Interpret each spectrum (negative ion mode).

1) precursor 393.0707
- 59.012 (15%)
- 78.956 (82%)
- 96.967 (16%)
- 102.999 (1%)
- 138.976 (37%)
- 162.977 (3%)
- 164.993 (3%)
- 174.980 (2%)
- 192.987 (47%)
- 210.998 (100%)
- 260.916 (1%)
Formula candidates: C16H17N4O4S2- (83% of fragment height). Fragments with one fitting formula: 59.012 C2H3O2-.

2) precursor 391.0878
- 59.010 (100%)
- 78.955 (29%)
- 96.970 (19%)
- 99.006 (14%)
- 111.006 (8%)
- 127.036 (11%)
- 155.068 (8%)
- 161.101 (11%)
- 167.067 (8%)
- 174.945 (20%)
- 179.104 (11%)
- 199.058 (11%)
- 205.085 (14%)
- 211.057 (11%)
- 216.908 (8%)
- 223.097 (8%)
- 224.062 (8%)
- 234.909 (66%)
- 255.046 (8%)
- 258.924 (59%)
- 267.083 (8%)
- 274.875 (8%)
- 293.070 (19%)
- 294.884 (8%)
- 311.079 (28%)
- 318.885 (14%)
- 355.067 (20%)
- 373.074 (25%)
Best ion formula, uncertain: C15H19O12-. Much of the strong signal is not assigned to this ion.

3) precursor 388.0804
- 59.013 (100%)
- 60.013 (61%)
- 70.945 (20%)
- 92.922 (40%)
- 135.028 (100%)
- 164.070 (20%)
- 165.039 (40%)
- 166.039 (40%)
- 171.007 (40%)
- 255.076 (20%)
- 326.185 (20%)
Formula candidates: C15H19NO9P- (78% of fragment height). Fragments with one fitting formula: 59.013 C2H3O2-.

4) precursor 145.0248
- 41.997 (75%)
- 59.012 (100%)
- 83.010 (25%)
Best ion formula, uncertain: C4H5N2O4-. (p = 0.62).
Peaks:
- 41.997 CNO-
- 59.012 C2H3O2-

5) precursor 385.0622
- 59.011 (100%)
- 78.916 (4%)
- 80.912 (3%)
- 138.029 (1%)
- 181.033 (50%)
Formula candidates: C17H13N4O5S- (84% of fragment height).

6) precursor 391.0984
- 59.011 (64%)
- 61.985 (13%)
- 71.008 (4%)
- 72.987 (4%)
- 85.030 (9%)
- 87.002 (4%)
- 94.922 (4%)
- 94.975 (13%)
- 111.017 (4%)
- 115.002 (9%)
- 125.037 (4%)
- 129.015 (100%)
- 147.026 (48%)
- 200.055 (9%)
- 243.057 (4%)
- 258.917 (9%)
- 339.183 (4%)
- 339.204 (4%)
Fragments with one fitting formula: 115.002 C4H3O4-, 85.030 C4H5O2-.

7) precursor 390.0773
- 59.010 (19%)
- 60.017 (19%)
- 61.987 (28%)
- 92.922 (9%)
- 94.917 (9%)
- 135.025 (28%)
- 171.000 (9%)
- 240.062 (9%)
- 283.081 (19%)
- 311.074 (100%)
Formula candidates: C17H16N3O6S- (68% of fragment height).

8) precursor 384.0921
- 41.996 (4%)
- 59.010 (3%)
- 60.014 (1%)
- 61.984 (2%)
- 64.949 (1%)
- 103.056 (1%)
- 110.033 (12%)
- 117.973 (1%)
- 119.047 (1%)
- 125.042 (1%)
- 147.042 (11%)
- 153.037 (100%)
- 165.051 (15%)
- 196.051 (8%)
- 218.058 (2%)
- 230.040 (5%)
Formula candidates: C17H17ClF2N3O3- (81% of fragment height). Fragments with one fitting formula: 110.033 C4H4N3O-.

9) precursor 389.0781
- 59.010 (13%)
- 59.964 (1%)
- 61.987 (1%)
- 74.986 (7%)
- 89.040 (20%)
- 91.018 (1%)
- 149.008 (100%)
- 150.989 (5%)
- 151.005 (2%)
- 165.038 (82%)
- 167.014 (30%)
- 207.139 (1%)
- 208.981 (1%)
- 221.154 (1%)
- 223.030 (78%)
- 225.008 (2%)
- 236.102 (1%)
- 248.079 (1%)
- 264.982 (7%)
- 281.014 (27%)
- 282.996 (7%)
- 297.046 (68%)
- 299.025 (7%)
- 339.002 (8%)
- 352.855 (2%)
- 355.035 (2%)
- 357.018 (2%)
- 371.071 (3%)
Formula candidates: C14H18N2O9P- (79% of fragment height).

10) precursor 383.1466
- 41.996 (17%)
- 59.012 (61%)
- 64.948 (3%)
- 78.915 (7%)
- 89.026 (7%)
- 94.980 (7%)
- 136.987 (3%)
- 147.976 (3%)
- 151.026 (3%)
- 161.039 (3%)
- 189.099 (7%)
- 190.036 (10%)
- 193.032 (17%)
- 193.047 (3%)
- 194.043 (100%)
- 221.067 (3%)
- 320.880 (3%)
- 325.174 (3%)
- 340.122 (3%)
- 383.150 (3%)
Formula candidates: C17H23N2O8- (71% of fragment height). Fragments with one fitting formula: 59.012 C2H3O2-.

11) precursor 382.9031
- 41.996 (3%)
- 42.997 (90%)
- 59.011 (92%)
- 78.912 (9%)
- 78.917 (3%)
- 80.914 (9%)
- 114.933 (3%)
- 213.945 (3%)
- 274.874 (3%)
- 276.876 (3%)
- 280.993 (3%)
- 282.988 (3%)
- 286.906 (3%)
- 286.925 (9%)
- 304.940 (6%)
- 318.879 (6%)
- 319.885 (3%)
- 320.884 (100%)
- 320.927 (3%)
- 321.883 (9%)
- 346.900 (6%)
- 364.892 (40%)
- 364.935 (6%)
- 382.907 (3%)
Likely inorganic or metal-containing ion. (p = 0.80).

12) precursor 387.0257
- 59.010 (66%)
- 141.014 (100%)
Reads as salt cluster ion (C10H15O10Na4-). (p = 0.95).

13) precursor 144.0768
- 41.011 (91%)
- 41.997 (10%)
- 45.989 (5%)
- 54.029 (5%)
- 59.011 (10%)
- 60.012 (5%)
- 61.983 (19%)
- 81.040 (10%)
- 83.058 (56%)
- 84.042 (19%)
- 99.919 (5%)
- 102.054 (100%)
[M-H]- of C5H11N3O2; a weak lead is 4-guanidinobutanoic acid, NC(N)=NCCCC(=O)O or something close to it. Much of the strong signal is not assigned to this ion.

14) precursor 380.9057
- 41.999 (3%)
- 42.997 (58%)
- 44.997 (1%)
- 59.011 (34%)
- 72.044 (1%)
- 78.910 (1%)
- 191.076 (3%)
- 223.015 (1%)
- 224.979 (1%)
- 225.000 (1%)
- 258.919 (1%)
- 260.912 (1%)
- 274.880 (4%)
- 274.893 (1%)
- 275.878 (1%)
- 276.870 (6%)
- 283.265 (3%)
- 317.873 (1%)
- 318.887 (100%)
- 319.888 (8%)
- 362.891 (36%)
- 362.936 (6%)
Likely inorganic or metal-containing ion. (p = 0.80).

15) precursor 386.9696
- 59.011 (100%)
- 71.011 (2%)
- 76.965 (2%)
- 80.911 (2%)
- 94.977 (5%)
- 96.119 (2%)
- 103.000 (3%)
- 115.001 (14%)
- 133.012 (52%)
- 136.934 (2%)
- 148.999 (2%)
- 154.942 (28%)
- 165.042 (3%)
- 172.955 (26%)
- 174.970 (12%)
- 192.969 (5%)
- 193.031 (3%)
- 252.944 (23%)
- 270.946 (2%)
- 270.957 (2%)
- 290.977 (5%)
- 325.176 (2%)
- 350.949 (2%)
Likely inorganic or metal-containing ion. (p = 0.80).

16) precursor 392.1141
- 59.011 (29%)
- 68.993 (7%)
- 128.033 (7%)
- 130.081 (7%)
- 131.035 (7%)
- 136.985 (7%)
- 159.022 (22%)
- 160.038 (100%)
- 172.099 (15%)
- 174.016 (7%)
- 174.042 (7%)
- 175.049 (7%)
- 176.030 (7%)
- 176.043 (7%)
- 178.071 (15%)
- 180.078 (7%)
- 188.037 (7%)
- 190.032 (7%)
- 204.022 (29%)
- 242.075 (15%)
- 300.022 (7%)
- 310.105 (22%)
Formula candidates: C14H22N3O8S- (93% of fragment height).

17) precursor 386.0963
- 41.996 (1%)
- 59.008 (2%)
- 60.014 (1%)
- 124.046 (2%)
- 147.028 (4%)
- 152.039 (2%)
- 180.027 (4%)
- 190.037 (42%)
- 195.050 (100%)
Unassigned.

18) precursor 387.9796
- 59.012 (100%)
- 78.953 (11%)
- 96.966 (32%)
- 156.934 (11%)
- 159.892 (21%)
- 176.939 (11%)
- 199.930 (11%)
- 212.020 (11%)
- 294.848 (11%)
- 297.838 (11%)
Formula candidates: C13H10NO9S2- (59% of fragment height). Fragments with one fitting formula: 59.012 C2H3O2-.

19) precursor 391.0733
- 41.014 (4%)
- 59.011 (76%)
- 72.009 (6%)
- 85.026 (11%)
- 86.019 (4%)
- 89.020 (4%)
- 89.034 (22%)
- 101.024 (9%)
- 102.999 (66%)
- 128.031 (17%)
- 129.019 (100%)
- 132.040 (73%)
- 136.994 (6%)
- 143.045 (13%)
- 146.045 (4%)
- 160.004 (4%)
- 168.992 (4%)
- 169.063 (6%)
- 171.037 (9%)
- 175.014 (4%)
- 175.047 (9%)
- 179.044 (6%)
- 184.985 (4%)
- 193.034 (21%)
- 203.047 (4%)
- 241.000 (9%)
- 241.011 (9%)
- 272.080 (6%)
Fragments with one fitting formula: 101.024 C4H5O3-, 72.009 C2H2NO2-.
